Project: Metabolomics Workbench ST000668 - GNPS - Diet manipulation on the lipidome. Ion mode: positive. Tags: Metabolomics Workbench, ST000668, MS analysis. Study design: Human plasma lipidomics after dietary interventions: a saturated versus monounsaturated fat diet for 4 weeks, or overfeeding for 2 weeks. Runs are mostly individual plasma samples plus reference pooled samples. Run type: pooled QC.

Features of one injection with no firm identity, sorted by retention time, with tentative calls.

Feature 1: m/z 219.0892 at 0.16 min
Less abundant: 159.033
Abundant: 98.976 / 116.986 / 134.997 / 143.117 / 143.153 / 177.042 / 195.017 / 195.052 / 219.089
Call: Losses from the precursor: C3H6 to 177.042. No formula scored well. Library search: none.

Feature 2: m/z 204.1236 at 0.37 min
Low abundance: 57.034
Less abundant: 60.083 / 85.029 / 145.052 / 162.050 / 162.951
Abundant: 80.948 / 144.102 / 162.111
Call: Best ion formula, uncertain: C9H18NO4+. The call may need more than this one scan.

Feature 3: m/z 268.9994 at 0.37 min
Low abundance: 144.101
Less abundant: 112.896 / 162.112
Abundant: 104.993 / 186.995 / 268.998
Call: Likely salt cluster ion: C6H9O6Na4+. Estimated probability 0.97.

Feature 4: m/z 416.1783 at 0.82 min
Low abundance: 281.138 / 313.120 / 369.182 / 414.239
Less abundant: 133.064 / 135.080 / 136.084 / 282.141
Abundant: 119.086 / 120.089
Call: Small ions: 135.080 C9H11O+, 119.086 C9H11+. No formula scored well. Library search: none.

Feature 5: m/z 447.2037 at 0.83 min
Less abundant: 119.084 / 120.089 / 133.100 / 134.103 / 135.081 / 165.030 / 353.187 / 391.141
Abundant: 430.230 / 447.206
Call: Losses from the precursor: C4H8 to 391.141. Small ions: 135.081 C9H11O+, 133.100 C10H13+, 119.084 C9H11+. No formula scored well. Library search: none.

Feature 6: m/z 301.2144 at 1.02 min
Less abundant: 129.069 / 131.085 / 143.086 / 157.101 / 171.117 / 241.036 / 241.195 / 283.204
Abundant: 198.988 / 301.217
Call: The ion is C20H29O2+. Estimated probability 0.93.
Fragment ions: m/z 129.069 C10H9+; m/z 131.085 C10H11+; m/z 143.086 C11H11+; m/z 157.101 C12H13+; m/z 171.117 C13H15+; m/z 241.195 C18H25+ (C2H4O2 lost); m/z 283.204 C20H27O+ (H2O lost); m/z 301.217 C20H29O2+ precursor

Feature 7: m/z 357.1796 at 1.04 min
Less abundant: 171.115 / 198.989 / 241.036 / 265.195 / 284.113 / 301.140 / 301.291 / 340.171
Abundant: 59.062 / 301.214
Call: No formula scored well. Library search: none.

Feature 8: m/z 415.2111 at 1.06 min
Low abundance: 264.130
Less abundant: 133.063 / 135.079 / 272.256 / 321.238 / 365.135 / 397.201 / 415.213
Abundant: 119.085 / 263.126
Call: Best ion formula, uncertain: C24H31O6+. Estimated probability 0.56.
Fragment ions: m/z 119.085 C9H11+; m/z 135.079 C9H11O+; m/z 263.126 C15H19O4+; m/z 397.201 C24H29O5+ (H2O lost); m/z 415.213 C24H31O6+ precursor
Possible structures (probability): 0.14 CCc1ccc(C2OC3COC(c4ccc(CC)cc4)OC3C(C(O)CO)O2)cc1 as [M+H]+; 0.10 Dimethyldibenzylidene sorbitol, Cc1ccc(C2OC3COC(c4ccc(C)c(C)c4)OC3C(C(O)CO)O2)cc1C as [M+H]+; 0.05 Schizandrin, COc1cc2c(c(OC)c1OC)-c1c(cc(OC)c(OC)c1OC)CC(C)(O)C(C)C2 as [M+H-H2O]+; 0.71 other

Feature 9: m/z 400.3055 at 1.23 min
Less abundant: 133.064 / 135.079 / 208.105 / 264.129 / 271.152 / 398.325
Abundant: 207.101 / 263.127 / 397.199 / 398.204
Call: No formula scored well. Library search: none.

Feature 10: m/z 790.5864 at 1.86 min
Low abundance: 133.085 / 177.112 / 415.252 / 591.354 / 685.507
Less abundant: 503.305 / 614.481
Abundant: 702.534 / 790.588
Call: Best ion formula, uncertain: C39H84NO14+. The call may need more than this one scan.

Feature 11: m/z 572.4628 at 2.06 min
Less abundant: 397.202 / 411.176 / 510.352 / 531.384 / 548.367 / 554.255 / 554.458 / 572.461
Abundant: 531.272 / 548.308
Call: Best ion formula, uncertain: C29H64NO9+. What was isolated is the M+2 isotope of that ion.

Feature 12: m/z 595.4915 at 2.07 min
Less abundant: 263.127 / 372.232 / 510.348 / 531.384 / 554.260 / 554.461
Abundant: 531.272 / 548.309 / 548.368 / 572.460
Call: Best ion formula, uncertain: C36H67O6+. Another ion of the same compound would help confirm this. Much of the strong signal is not assigned to this ion.

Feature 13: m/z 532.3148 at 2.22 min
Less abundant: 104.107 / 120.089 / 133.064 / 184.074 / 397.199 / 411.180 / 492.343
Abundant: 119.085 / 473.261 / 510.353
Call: Small ions: 119.085 C9H11+, 104.107 C5H14NO+. No formula scored well. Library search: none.

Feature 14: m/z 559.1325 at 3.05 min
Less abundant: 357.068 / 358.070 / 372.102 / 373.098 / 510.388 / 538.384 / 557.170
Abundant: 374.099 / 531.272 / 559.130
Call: Likely siloxane background ion. This scan alone may not settle the call. Estimated probability 0.92.

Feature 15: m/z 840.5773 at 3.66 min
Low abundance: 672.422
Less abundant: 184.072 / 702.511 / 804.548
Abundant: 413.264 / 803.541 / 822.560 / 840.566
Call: Tentatively the lipid PC 38:5;O2 (C46H82NO10P, [M+H]+). Estimated probability 0.60.
Fragment ions: m/z 184.072 C5H15NO4P+; m/z 413.264 C19H42O7P+; m/z 803.541 C46H78NO8P+•; m/z 804.548 C46H79NO8P+ (2 H2O lost); m/z 822.560 C46H81NO9P+ (H2O lost); m/z 840.566 C46H83NO10P+ precursor
